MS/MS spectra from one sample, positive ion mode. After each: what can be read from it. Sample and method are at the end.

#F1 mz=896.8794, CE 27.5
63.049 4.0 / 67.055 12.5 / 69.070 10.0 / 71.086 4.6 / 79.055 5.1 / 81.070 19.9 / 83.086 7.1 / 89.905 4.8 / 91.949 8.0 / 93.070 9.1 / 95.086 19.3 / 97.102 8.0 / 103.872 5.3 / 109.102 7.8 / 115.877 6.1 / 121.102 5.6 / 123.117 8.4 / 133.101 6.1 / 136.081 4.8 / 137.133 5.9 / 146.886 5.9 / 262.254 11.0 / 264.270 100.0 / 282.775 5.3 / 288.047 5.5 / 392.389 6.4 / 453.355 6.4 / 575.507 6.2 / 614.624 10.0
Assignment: Low-mass fragments fit 137.133 C10H17+, 133.101 C10H13+, 123.117 C9H15+, 121.102 C9H13+, 109.102 C8H13+, 97.102 C7H13+, 95.086 C7H11+, 93.070 C7H9+, 83.086 C6H11+, 81.070 C6H9+, 79.055 C6H7+, 69.070 C5H9+, 67.055 C5H7+. No confident formula. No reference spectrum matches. Retention time: 21.2 min.

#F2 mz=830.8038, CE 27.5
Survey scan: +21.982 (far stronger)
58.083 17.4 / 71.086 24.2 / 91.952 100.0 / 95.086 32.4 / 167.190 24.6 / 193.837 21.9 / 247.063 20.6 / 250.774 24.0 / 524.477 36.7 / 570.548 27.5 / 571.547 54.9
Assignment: Low-mass fragments fit 95.086 C7H11+, 71.086 C5H11+. No confident formula. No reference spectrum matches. Retention time: 21.2 min.

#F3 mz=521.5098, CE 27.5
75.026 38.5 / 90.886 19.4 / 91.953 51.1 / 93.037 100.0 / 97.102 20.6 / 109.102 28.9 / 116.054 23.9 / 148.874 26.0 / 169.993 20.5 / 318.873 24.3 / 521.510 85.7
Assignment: Low-mass fragments fit 109.102 C8H13+, 97.102 C7H13+. No confident formula. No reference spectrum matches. Retention time: 21.3 min.

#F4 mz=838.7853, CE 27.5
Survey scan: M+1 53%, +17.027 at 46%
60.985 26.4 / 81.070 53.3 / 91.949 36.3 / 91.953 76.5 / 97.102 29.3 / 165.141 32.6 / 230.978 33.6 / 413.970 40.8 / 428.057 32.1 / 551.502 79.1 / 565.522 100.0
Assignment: Composition C52H104NO6+; not identified further. Retention time: 21.4 min.

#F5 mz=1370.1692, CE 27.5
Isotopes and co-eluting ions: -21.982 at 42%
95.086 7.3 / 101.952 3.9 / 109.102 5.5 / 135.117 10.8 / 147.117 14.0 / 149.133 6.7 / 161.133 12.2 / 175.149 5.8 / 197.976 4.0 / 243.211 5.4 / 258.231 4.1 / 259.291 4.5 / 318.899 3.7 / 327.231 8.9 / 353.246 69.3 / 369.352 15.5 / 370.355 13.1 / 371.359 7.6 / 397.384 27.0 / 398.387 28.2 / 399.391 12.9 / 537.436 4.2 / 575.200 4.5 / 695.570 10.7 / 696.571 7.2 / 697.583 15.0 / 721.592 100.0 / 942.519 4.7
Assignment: Low-mass fragments fit 161.133 C12H17+, 149.133 C11H17+, 147.117 C11H15+, 135.117 C10H15+, 109.102 C8H13+, 95.086 C7H11+. No confident formula. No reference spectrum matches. Retention time: 21.5 min.

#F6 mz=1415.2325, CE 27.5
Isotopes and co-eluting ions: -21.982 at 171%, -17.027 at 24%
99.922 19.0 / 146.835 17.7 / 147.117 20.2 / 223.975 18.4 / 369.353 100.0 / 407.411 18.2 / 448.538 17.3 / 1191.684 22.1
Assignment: Tentatively the lipid CE 22:5 (C49H78O2, [2M+NH4]+). This ion alone may not settle the call. Confidence 0.63. Retention time: 21.5 min.
Assigned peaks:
  147.117 C11H15+
  369.353 C27H45+

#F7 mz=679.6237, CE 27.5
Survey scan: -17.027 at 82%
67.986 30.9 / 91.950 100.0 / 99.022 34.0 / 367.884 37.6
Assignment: Reads as inorganic or metal-containing ion. Confidence 0.65. Retention time: 21.5 min.

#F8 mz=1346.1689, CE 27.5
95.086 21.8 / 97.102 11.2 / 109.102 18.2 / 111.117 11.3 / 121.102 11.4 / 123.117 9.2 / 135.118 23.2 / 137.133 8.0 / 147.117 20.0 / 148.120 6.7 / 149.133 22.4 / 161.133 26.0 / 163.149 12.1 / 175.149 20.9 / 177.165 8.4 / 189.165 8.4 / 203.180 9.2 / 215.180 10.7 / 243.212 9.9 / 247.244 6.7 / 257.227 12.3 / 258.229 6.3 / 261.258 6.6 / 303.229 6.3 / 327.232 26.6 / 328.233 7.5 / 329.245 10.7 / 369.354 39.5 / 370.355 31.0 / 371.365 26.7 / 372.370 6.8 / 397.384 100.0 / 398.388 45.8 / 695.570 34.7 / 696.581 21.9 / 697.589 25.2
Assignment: Likely the lipid CE 20:4 (C47H76O2, [2M+H]+). This ion alone may not settle the call. Confidence 0.80. The spectrum may be mixed. Retention time: 21.8 min.
Assigned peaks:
  95.086 C7H11+
  97.102 C7H13+
  109.102 C8H13+
  111.117 C8H15+
  121.102 C9H13+
  123.117 C9H15+
  135.118 C10H15+
  137.133 C10H17+
  147.117 C11H15+
  149.133 C11H17+
  161.133 C12H17+
  163.149 C12H19+
  175.149 C13H19+
  177.165 C13H21+
  189.165 C14H21+
  203.180 C15H23+
  215.180 C16H23+
  243.212 C18H27+
  247.244 C18H31+
  257.227 C19H29+
  261.258 C19H33+
  327.232 C22H31O2+
  369.354 C27H45+
  397.384 C29H49+

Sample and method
Sample origin: Mus musculus
MS platform: Thermo Q Exactive Orbitrap
Study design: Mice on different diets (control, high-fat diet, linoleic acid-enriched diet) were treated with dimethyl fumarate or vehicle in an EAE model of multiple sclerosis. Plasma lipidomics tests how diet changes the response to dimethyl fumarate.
This injection: medium: high-fat diet; material: blood plasma; treatment: vehicle; chromatography: Reversed phase; Thermo Acclaim C30 (150 x 2.1mm,3um); sample source: Plasma
Title: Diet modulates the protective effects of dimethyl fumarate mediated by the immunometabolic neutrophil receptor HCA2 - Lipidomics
